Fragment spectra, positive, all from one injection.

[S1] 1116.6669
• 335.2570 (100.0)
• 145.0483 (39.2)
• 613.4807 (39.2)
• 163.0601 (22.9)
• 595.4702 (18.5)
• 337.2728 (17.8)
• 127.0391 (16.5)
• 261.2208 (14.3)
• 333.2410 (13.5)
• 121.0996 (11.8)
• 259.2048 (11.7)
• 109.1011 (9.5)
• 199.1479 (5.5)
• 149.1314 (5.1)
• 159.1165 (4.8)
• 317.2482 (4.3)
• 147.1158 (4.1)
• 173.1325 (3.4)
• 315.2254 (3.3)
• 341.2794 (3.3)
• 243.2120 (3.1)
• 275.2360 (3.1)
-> Small ions: 149.1314 C11H17+, 127.0391 C6H7O3+, 109.1011 C8H13+. Formula: undetermined. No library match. It comes off at 16.2 min.

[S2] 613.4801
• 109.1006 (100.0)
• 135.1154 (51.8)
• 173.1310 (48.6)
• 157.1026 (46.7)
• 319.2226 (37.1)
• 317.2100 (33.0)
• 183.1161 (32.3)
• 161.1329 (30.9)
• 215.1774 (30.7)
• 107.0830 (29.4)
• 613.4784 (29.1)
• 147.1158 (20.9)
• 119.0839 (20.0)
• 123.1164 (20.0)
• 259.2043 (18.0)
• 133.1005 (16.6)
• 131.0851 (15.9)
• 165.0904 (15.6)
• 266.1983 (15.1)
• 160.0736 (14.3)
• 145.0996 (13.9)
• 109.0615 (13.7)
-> Small ions: 161.1329 C12H17+, 147.1158 C11H15+, 135.1154 C10H15+, 131.0851 C10H11+, 123.1164 C9H15+, 109.1006 C8H13+. Formula: undetermined. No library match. It comes off at 16.2 min.

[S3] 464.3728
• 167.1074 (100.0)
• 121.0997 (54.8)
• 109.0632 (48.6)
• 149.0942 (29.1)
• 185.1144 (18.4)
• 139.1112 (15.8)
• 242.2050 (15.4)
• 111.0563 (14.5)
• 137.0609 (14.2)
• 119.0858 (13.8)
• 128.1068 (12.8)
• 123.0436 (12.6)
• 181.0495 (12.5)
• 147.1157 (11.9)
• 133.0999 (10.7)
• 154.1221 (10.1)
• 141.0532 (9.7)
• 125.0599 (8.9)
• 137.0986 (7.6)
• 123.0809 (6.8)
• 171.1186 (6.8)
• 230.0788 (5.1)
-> Tentative composition C28H50NO4+. It comes off at 16.2 min.

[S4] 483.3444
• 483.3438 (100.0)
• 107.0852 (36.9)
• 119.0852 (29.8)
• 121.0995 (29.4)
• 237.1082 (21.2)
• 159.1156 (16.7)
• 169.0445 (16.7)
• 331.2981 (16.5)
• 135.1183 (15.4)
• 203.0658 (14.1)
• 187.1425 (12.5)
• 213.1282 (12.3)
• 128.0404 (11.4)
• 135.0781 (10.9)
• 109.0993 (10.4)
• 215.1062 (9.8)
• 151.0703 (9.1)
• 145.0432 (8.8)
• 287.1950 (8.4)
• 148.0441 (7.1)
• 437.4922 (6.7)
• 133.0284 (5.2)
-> Tentative composition C29H48NaO4+. (p = 0.63). It comes off at 16.3 min.
Peaks: 107.0852: C8H11+ | 119.0852: C9H11+ | 133.0284: C8H5O2+ | 135.0781: C7H12NaO+ | 159.1156: C12H15+ | 215.1062: C14H15O2+ | 237.1082: C11H18NaO4+ | 331.2981: C23H39O+ | 483.3438: precursor
Ranked candidates for C29H48O4 [M+Na]+: Lexacalcitol, C=C1C(=CC=C2CCCC3(C)C2CCC3C(C)OCCCC(O)(CC)CC)CC(O)CC1O, p=0.38 | not listed, p=0.62

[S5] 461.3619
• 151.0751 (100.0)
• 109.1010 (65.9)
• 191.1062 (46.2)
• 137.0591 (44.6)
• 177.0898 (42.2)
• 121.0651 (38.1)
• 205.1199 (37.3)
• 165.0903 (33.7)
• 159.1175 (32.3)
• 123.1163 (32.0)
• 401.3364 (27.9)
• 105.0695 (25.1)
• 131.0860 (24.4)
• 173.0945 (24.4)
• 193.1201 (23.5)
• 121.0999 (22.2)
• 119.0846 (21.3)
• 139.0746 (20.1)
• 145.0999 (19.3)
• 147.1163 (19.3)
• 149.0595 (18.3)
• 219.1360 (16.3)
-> Likely formula C29H48O4 ([M+H]+, ion C29H49O4+). (p = 0.85). It comes off at 16.4 min.
Peaks: 105.0695: C8H9+ | 109.1010: C8H13+ | 119.0846: C9H11+ | 121.0651: C8H9O+ | 123.1163: C9H15+ | 131.0860: C10H11+ | 137.0591: C8H9O2+ | 139.0746: C8H11O2+ | 145.0999: C11H13+ | 147.1163: C11H15+ | 149.0595: C9H9O2+ | 151.0751: C9H11O2+ | 165.0903: C10H13O2+ | 173.0945: C12H13O+ | 177.0898: C11H13O2+ | 191.1062: C12H15O2+ | 219.1360: C14H19O2+
Ranked candidates for C29H48O4 [M+H]+: Lexacalcitol, C=C1C(=CC=C2CCCC3(C)C2CCC3C(C)OCCCC(O)(CC)CC)CC(O)CC1O, p=0.16 | Cc1c(C)c2c(c(C(=O)O)c1O)CCC(C)(CCCC(C)CCCC(C)CCCC(C)C)O2, p=0.05 | 13'-carboxy-alpha-tocopherol, Cc1c(C)c2c(c(C)c1O)CCC(C)(CCCC(C)CCCC(C)CCCC(C)C(=O)O)O2, p=0.03 | not listed, p=0.76

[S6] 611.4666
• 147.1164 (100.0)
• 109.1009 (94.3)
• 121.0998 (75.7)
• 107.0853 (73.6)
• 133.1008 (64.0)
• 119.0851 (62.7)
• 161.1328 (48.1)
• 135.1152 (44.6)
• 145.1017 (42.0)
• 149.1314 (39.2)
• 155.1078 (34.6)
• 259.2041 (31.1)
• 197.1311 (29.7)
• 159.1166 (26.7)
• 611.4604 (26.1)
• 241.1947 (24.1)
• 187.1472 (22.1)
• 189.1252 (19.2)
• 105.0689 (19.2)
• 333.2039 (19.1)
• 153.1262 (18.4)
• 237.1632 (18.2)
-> Small ions: 161.1328 C12H17+, 159.1166 C12H15+, 149.1314 C11H17+, 147.1164 C11H15+, 119.0851 C9H11+, 109.1009 C8H13+, 107.0853 C8H11+, 105.0689 C8H9+. Formula: undetermined. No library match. It comes off at 16.5 min.

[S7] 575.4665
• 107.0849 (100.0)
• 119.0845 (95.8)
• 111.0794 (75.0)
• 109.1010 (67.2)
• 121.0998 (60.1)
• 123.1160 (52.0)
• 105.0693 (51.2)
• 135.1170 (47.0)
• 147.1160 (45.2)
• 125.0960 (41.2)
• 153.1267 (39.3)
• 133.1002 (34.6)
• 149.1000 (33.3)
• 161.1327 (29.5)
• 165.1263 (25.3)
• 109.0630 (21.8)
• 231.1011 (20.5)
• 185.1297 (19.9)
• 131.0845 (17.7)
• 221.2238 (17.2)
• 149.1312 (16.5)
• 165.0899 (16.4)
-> Formula candidates: C36H63O5+ 0.80. If right, neutral C36H62O5, [M+H]+. Under C36H63O5+: fragments: 231.1011 C14H15O3+, 165.1263 C11H17O+, 165.0899 C10H13O2+, 161.1327 C12H17+, 153.1267 C10H17O+, 149.1312 C11H17+, 147.1160 C11H15+, 135.1170 C10H15+, 131.0845 C10H11+, 125.0960 C8H13O+, 123.1160 C9H15+, 119.0845 C9H11+, 111.0794 C7H11O+, 109.1010 C8H13+, 107.0849 C8H11+, 105.0693 C8H9+. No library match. It comes off at 16.5 min.

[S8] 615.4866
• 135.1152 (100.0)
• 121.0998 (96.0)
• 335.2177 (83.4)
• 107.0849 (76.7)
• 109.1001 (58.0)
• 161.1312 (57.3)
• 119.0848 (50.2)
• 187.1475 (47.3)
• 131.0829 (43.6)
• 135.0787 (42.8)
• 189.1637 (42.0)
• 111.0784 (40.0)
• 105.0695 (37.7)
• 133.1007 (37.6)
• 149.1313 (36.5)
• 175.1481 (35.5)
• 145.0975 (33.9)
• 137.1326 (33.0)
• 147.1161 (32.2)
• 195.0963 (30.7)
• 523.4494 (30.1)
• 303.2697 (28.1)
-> Small ions: 161.1312 C12H17+, 149.1313 C11H17+, 147.1161 C11H15+, 137.1326 C10H17+, 119.0848 C9H11+, 109.1001 C8H13+, 107.0849 C8H11+, 105.0695 C8H9+. Formula: undetermined. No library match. It comes off at 16.5 min.

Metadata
Species: Oldenlandia diffusa
MS platform: 6545 Q-TOF LC/MS
Preparation in this study: 50% ethanol extract; LC-Q-TOF (Agilent 6545), positive ion mode, data-dependent acquisition.
Run details: material: herbal medicine (traditional Chinese medicine) extract; extract: 50% ethanol
Dataset: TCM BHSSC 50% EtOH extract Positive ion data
